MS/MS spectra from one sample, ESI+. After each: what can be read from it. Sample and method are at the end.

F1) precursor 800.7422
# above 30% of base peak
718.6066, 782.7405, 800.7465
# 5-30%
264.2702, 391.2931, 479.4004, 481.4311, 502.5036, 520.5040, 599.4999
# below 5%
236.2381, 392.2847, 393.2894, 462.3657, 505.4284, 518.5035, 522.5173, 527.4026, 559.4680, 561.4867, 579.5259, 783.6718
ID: C52H98NO4+; most likely C52H97NO4 as [M+H]+. No structure assigned. Estimated probability 0.86. Elutes at 566 s.
Annotated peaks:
- 236.2381 = C16H30N+
- 264.2702 = C18H34N+
- 561.4867 = C36H65O4+
- 782.7405 = C52H96NO3+
- 800.7465 = precursor
Chance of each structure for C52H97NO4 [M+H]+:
- 18% CCCCCC=CCC=CCCCCCCCC(=O)OCC(NC(=O)CCCCCCCCCCCCCCC)C(O)C=CCCCCCCCCCCCCC (in silico)
- 82% none of these

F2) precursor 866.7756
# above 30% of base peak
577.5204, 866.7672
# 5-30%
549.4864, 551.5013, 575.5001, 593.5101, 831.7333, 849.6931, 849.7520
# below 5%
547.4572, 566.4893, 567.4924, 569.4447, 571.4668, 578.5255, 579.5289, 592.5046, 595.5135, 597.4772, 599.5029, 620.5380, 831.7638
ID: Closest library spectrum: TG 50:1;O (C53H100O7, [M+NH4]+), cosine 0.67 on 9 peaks; too weak to name it. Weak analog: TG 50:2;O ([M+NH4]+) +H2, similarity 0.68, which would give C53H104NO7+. No formula scored well. Neutral losses: NH3 to 849.7520. Elutes at 566 s.

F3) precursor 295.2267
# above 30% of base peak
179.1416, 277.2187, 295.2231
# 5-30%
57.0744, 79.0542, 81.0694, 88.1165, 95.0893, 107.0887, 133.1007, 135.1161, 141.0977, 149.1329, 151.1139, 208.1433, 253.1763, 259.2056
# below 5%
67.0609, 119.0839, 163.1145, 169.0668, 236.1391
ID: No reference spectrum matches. No formula scored well. By mass alone: 149.1329 C11H17+, 79.0542 C6H7+. Elutes at 567 s.

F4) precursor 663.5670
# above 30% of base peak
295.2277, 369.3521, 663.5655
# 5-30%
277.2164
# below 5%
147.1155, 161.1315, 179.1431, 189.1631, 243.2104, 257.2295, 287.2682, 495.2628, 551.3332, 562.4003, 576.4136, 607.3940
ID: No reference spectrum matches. Candidate ion formulas, none certain: C40H75N2O5+ (score 0.21, explains 71%). Elutes at 568 s.

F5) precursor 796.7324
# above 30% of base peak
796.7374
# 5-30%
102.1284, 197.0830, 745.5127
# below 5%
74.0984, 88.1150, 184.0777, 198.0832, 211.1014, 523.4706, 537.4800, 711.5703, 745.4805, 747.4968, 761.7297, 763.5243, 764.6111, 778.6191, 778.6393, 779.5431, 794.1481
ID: Tentative composition C49H98NO6+. A better scan would help confirm this. Estimated probability 0.84. Elutes at 568 s.
Annotated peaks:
- 523.4706 = C33H63O4+
- 796.7374 = precursor

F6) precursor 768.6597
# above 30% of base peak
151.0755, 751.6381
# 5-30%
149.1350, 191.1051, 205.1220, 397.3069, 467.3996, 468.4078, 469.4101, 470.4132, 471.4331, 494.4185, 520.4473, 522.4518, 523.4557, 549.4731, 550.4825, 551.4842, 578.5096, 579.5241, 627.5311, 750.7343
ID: Tentative composition C53H86NO2+. A better scan would help confirm this. Elutes at 571 s.

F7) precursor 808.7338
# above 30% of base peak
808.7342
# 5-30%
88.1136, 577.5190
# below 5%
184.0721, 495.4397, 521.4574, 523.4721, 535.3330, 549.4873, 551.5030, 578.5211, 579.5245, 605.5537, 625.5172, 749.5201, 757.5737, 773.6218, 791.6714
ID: Composition C50H98NO6+; not identified further. Estimated probability 0.96. Elutes at 571 s.
Annotated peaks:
- 521.4574 = C33H61O4+
- 523.4721 = C33H63O4+
- 549.4873 = C35H65O4+
- 551.5030 = C35H67O4+
- 577.5190 = C37H69O4+
- 808.7342 = precursor

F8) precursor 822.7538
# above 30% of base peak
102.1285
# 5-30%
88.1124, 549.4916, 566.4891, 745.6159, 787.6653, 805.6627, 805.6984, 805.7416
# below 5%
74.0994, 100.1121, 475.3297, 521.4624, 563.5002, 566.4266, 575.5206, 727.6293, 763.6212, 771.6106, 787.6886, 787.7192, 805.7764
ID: Tentative composition C51H100NO6+. A better scan would help confirm this. Estimated probability 0.71. Elutes at 572 s.
Annotated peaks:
- 88.1124 = C5H14N+
- 102.1285 = C6H16N+
- 549.4916 = C35H65O4+

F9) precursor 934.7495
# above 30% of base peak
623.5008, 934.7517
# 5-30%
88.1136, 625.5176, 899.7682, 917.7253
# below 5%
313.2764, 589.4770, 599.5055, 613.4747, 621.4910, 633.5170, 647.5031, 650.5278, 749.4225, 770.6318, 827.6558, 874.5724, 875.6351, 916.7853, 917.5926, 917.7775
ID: C59H100NO7+; most likely C59H96O7 as [M+NH4]+. No structure assigned. Class: Glycerolipids. Estimated probability 0.84. Elutes at 574 s.
Annotated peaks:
- 599.5055 = C39H67O4+
- 621.4910 = C41H65O4+
- 623.5008 = C41H67O4+
- 625.5176 = C41H69O4+
- 647.5031 = C43H67O4+
- 770.6318 = C48H84NO6+
- 917.7253 = C59H97O7+
- 934.7517 = precursor

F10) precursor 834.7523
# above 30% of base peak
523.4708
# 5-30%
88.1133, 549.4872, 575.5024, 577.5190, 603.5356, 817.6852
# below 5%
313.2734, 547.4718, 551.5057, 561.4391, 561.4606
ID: Tentative composition C52H100NO6+. Estimated probability 0.63. Elutes at 576 s.
Annotated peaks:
- 523.4708 = C33H63O4+
- 549.4872 = C35H65O4+
- 575.5024 = C37H67O4+
- 577.5190 = C37H69O4+
- 603.5356 = C39H71O4+

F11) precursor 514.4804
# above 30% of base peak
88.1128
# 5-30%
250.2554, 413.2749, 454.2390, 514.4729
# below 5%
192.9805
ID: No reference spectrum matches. Candidate ion formulas, none certain: C31H64NO4+ (score 0.49, explains 56%). By mass alone: 88.1128 C5H14N+. Elutes at 583 s.

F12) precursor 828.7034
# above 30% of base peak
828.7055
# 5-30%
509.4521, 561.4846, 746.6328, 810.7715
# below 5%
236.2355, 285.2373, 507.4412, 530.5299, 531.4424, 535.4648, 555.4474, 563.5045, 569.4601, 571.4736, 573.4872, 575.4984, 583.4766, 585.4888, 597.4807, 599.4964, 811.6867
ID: Tentative composition C52H94NO6+. Estimated probability 0.80. Elutes at 583 s.
Annotated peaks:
- 507.4412 = C32H59O4+
- 530.5299 = C36H68NO+
- 531.4424 = C34H59O4+
- 535.4648 = C33H61NO4+•
- 561.4846 = C36H65O4+
- 563.5045 = C36H67O4+
- 569.4601 = C37H61O4+
- 571.4736 = C37H63O4+
- 573.4872 = C37H65O4+
- 583.4766 = C38H63O4+
- 585.4888 = C38H65O4+
- 599.4964 = C38H65NO4+•
- 746.6328 = C46H84NO6+
- 811.6867 = C52H91O6+
- 828.7055 = precursor

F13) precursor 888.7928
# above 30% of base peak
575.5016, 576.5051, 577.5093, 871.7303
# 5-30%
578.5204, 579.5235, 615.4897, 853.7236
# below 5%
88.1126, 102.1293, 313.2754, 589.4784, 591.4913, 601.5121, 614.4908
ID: Composition C56H104NO6+; not identified further. What was isolated is the M+2 isotope of that ion. Estimated probability 0.96. Elutes at 584 s.

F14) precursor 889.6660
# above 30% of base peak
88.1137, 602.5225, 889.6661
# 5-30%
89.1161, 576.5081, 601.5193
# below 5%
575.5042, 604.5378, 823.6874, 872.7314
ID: Tentative composition C55H94KO6+. This ion alone may not settle the call. Elutes at 591 s.

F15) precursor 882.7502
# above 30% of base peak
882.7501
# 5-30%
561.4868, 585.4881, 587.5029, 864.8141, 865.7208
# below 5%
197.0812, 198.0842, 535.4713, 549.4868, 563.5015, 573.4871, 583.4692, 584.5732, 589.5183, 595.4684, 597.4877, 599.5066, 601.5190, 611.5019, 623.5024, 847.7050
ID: Composition C56H100NO6+; not identified further. Estimated probability 0.93. Elutes at 599 s.
Annotated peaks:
- 197.0812 = C10H13O4+
- 535.4713 = C34H63O4+
- 549.4868 = C35H65O4+
- 561.4868 = C36H65O4+
- 563.5015 = C36H67O4+
- 573.4871 = C37H65O4+
- 583.4692 = C38H63O4+
- 585.4881 = C38H65O4+
- 587.5029 = C38H67O4+
- 589.5183 = C38H69O4+
- 597.4877 = C39H65O4+
- 599.5066 = C39H67O4+
- 601.5190 = C39H69O4+
- 611.5019 = C40H67O4+
- 623.5024 = C41H67O4+
- 882.7501 = precursor

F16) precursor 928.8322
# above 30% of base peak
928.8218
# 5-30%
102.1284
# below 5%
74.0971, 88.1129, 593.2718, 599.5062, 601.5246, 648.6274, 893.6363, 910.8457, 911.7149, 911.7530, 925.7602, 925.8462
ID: Tentative composition C59H110NO6+. Class: Glycerolipids. A better scan would help confirm this. Estimated probability 0.85. Elutes at 600 s.
Annotated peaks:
- 648.6274 = C42H82NO3+

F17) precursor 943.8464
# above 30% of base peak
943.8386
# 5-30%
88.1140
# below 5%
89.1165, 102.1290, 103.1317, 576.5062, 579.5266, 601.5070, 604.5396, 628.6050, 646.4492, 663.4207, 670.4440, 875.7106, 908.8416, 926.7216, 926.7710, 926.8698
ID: Tentative composition C59H111N2O6+. This ion alone may not settle the call. Elutes at 602 s.

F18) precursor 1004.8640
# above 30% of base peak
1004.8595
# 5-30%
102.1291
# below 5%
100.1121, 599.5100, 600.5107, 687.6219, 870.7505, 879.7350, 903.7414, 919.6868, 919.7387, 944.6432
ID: Tentative composition C65H114NO6+. A better scan would help confirm this. Estimated probability 0.90. Elutes at 603 s.
Annotated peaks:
- 870.7505 = C55H100NO6+
- 903.7414 = C59H99O6+
- 1004.8595 = precursor

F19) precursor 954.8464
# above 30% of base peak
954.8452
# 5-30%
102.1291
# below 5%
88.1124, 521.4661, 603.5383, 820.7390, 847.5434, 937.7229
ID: Tentative composition C61H112NO6+. Estimated probability 0.73. Elutes at 604 s.
Annotated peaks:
- 820.7390 = C51H98NO6+
- 954.8452 = precursor

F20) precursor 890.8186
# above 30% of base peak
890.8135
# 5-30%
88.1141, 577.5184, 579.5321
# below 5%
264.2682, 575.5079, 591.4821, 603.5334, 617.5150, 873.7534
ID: Composition C56H108NO6+; not identified further. Class: Glycerolipids. Estimated probability 0.98. Elutes at 609 s.
Annotated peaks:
- 575.5079 = C37H67O4+
- 577.5184 = C37H69O4+
- 579.5321 = C37H71O4+
- 603.5334 = C39H71O4+
- 890.8135 = precursor

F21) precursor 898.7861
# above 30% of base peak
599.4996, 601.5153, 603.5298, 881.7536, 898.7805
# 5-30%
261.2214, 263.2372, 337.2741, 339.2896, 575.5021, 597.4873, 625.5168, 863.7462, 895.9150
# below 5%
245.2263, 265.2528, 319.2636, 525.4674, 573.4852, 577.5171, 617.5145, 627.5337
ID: Composition C57H104NO6+; not identified further. Elutes at 614 s.

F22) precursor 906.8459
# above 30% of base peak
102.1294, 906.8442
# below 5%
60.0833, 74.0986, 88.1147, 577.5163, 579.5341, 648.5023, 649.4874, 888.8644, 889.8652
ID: Tentative composition C57H112NO6+. A better scan would help confirm this. Elutes at 620 s.

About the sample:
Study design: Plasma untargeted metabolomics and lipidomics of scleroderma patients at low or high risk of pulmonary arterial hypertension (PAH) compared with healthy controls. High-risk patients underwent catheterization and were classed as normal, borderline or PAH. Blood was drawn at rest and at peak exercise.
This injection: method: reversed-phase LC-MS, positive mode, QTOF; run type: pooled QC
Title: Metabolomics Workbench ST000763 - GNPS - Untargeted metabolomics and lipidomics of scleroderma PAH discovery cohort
